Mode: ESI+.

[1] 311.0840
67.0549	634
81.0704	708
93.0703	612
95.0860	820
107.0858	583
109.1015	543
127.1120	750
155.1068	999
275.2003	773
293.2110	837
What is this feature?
Fragments with one fitting formula: 107.0858 C8H11+, 95.0860 C7H11+, 93.0703 C7H9+, 81.0704 C6H9+, 67.0549 C5H7+. Elutes at 327 s.

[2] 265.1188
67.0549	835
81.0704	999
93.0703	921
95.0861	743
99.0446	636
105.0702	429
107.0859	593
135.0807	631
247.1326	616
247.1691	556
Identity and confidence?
Ion formula probably C13H17N2O4+. This scan alone may not settle the call. Estimated probability 0.83. Elutes at 327 s.
Ranked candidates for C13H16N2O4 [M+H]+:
0.17 Phenylacetylglutamine, NC(=O)CCC(NC(=O)Cc1ccccc1)C(=O)O
0.83 none of these

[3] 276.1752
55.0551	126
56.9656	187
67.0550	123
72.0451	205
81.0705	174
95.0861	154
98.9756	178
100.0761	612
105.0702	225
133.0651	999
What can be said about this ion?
Ion formula probably C20H22N+. This scan alone may not settle the call. Much of the strong signal is not assigned to this ion. Elutes at 327 s.

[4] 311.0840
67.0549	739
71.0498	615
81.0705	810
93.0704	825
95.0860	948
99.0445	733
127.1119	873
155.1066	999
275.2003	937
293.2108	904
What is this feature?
Fragments with one fitting formula: 95.0860 C7H11+, 93.0704 C7H9+, 81.0705 C6H9+, 71.0498 C4H7O+, 67.0549 C5H7+. Elutes at 327 s.

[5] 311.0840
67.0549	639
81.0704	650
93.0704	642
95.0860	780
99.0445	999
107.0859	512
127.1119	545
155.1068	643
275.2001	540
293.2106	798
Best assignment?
Fragments with one fitting formula: 107.0859 C8H11+, 95.0860 C7H11+, 93.0704 C7H9+, 81.0704 C6H9+, 67.0549 C5H7+. Elutes at 328 s.

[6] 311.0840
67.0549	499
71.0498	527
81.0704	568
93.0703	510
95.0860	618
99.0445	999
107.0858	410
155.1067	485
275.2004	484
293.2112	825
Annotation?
Fragments with one fitting formula: 95.0860 C7H11+, 93.0703 C7H9+, 81.0704 C6H9+, 71.0498 C4H7O+, 67.0549 C5H7+. Elutes at 329 s.

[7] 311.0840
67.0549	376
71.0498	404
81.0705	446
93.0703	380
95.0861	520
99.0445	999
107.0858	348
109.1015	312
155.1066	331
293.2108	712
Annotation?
Fragments with one fitting formula: 95.0861 C7H11+, 93.0703 C7H9+, 81.0705 C6H9+, 71.0498 C4H7O+, 67.0549 C5H7+. Elutes at 329 s.

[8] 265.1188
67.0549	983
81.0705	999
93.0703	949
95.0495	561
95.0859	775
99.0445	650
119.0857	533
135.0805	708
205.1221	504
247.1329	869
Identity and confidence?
Ion formula probably C13H17N2O4+. This scan alone may not settle the call. Estimated probability 0.81. Elutes at 330 s.
Ranked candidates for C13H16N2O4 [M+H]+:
0.17 Phenylacetylglutamine, NC(=O)CCC(NC(=O)Cc1ccccc1)C(=O)O
0.83 none of these

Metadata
Source given for the study: chemicals
Acquired on: Q Exactive Plus
Study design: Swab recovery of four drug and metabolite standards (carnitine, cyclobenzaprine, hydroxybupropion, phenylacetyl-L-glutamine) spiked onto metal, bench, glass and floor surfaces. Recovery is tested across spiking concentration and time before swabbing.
Time: 45 min
Dose: 10 uM
Material: carnitine
Setting: Metal surface
Project: Swabbing Project Massive Documents data
Tags: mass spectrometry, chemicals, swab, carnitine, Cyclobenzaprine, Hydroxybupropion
